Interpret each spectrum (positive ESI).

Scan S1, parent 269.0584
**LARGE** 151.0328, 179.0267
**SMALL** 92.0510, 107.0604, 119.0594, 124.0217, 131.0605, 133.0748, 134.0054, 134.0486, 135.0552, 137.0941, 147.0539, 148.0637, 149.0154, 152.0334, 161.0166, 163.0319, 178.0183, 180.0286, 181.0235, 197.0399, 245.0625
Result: Fragments: 179.0267 C8H7N2OS+, 151.0328 C7H7N2S+, 135.0552 C7H7N2O+. Ion C11H13N2O4S+, likely [M+H]+ of C11H12N2O4S; structure open. Likely class: Benzimidazoles. Retention 3.6 min.

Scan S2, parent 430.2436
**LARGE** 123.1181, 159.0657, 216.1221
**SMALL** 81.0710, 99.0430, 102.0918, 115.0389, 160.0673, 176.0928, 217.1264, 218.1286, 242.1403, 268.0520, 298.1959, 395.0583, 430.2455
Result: Main product ions: 216.1221 C10H18NO4+, 159.0657 C7H11O4+, 123.1181 C9H15+. Likely COC(=O)CCC(=O)OCCN1C(C)(C)CC(OC(=O)CCC(=O)OC)CC1(C)C (C21H35NO8, [M+H]+). Retention 3.5 min.
Ranked candidates for C21H35NO8 [M+H]+: COC(=O)CCC(=O)OCCN1C(C)(C)CC(OC(=O)CCC(=O)OC)CC1(C)C: 78% | none of these: 22%

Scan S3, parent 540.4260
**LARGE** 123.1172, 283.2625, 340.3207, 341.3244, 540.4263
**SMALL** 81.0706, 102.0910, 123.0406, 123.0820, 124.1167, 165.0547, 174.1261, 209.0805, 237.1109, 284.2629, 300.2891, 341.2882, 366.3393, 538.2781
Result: Assigned ions: 366.3393 C23H44NO2+, 340.3207 C21H42NO2+, 300.2891 C18H38NO2+, 283.2625 C18H35O2+, 123.1172 C9H15+, 102.0910 C5H12NO+. Ion C31H58NO6+, likely [M+H]+ of C31H57NO6; structure open. Likely class: Fatty Acyls. Retention 7.4 min.
Ranked candidates for C31H57NO6 [M+H]+: CCCCCCCCCCCCCCCC(=O)OCCN1C(C)(C)CC(OC(=O)CCC(=O)O)CC1(C)C (in silico): 23% | none of these: 77%

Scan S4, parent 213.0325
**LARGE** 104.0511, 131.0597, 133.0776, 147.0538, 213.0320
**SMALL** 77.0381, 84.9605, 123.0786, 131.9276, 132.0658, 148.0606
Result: Ion formula probably C8H9N2O3S+. The call may need more than this one scan. Retention 2.3 min.

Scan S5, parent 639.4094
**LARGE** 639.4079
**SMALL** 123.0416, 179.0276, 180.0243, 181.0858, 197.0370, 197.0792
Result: Ion formula probably C33H60NaO10+. This scan alone may not settle the call. Retention 7.0 min.
Ranked candidates for C33H60O10 [M+Na]+: Nonoxynol-9, CCCCCCCCCc1ccc(OCCOCCOCCOCCOCCOCCOCCOCCOCCO)cc1: 30% | none of these: 70%

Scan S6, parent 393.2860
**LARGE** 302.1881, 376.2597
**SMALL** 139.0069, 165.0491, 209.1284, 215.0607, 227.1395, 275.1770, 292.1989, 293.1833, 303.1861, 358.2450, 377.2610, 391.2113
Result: Peaks explained: 376.2597 C21H34N3O3+, 275.1770 C16H23N2O2+, 209.1284 C11H17N2O2+. [M+NH4]+ of C21H33N3O3; best candidate, uncertain: CC(C)(C)C(=O)Nc1cc(NC(=O)C(C)(C)C)cc(NC(=O)C(C)(C)C)c1. Likely class: Benzene and substituted derivatives. Retention 5.6 min.
Ranked candidates for C21H33N3O3 [M+NH4]+: CC(C)(C)C(=O)Nc1cc(NC(=O)C(C)(C)C)cc(NC(=O)C(C)(C)C)c1: 66% | N-[3,5-bis(2-methylbutanoylamino)phenyl]-2-methylbutanamide, CCC(C)C(=O)Nc1cc(NC(=O)C(C)CC)cc(NC(=O)C(C)CC)c1: 5% | none of these: 29%

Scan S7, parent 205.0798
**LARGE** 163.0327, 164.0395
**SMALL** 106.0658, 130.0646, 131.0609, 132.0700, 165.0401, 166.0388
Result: Ion formula C11H13N2S+; adduct and structure open. This scan alone may not settle the call. Retention 3.3 min.

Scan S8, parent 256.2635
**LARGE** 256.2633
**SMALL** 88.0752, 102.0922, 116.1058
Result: Fragment formulas: 102.0922 C5H12NO+, 88.0752 C4H10NO+. [M+H]+ of C16H33NO; probably Palmitamide, CCCCCCCCCCCCCCCC(N)=O or a near isomer. Likely class: Fatty Acyls. Retention 7.7 min.
Ranked candidates for C16H33NO [M+H]+: Palmitamide, CCCCCCCCCCCCCCCC(N)=O: 77% | none of these: 23%

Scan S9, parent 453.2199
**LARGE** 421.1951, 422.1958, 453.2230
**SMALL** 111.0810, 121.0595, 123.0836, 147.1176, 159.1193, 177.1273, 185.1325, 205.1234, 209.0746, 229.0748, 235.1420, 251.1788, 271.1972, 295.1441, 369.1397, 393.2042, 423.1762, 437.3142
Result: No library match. No formula scored well. Mass differences fit CH4O to 421.1951. Low-mass fragments fit 147.1176 C11H15+. Retention 6.4 min.

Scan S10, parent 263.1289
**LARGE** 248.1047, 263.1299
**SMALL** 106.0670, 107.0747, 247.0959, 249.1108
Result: Ion formula probably C15H19O4+. This scan alone may not settle the call. Retention 5.2 min.

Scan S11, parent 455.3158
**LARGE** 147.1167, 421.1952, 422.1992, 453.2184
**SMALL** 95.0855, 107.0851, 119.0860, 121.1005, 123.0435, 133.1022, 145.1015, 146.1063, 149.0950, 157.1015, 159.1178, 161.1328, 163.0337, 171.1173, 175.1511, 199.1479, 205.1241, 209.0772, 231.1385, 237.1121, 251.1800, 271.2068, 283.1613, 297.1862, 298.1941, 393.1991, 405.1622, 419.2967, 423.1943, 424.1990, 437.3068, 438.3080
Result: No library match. No formula scored well. Low-mass fragments fit 159.1178 C12H15+, 147.1167 C11H15+, 145.1015 C11H13+, 119.0860 C9H11+. Retention 6.3 min.

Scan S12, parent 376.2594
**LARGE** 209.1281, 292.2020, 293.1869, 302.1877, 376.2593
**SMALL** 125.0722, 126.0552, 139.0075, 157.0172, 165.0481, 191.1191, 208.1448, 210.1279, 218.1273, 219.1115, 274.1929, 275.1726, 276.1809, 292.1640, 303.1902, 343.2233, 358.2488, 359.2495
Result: Peaks explained: 302.1877 C17H24N3O2+, 293.1869 C16H25N2O3+, 292.2020 C16H26N3O2+, 209.1281 C11H17N2O2+. Likely CC(C)(C)C(=O)Nc1cc(NC(=O)C(C)(C)C)cc(NC(=O)C(C)(C)C)c1 (C21H33N3O3, [M+H]+). Likely class: Benzene and substituted derivatives. Retention 5.5 min.
Ranked candidates for C21H33N3O3 [M+H]+: CC(C)(C)C(=O)Nc1cc(NC(=O)C(C)(C)C)cc(NC(=O)C(C)(C)C)c1: 70% | none of these: 30%

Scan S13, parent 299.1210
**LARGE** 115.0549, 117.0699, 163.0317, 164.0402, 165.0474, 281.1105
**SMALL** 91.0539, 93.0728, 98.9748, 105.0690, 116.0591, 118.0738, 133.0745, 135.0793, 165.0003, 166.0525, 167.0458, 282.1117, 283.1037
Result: Assigned ions: 281.1105 C17H17N2S+, 165.0474 C8H9N2S+, 117.0699 C9H9+. [M+H]+ of C17H18N2OS; best candidate, uncertain: Cc1ccc2nc(SCC(C)(O)c3ccccc3)[nH]c2c1. Likely class: Benzimidazoles. Retention 3.9 min.
Ranked candidates for C17H18N2OS [M+H]+: Cc1ccc2nc(SCC(C)(O)c3ccccc3)[nH]c2c1: 64% | none of these: 36%

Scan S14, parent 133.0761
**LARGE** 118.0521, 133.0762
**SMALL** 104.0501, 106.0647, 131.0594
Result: Fragments: 106.0647 C7H8N+, 104.0501 C7H6N+. Likely 5-Methylbenzimidazole, Cc1ccc2nc[nH]c2c1 (C8H8N2, [M+H]+). Retention 1.1 min.
Ranked candidates for C8H8N2 [M+H]+: 5-Methylbenzimidazole, Cc1ccc2nc[nH]c2c1: 70% | 4-methyl-1H-benzimidazole, Cc1cccc2[nH]cnc12: 8% | none of these: 22%

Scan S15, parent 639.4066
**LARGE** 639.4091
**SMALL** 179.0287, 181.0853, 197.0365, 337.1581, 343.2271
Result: Ion formula probably C33H60NaO10+. This scan alone may not settle the call. Retention 7.1 min.
Ranked candidates for C33H60O10 [M+Na]+: Nonoxynol-9, CCCCCCCCCc1ccc(OCCOCCOCCOCCOCCOCCOCCOCCOCCO)cc1: 30% | none of these: 70%

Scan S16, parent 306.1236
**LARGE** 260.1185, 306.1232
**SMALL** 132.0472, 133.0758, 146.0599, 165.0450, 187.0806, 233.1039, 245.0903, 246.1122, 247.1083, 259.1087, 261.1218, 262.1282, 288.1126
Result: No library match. Ranked ion formulas (unconfirmed): C15H17FN3O3+, score 0.29. Mass differences fit CH2O2 to 260.1185. Low-mass fragments fit 133.0758 C8H9N2+. Retention 4.4 min.

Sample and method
Source: Rhinoceros unicornis
MS platform: maXis
Preparation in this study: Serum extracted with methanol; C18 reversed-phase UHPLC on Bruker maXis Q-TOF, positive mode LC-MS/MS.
Sample metadata: treatment: undigested; material: serum; extract: methanol
Dataset: SD Zoo - Rhino serum - 2020
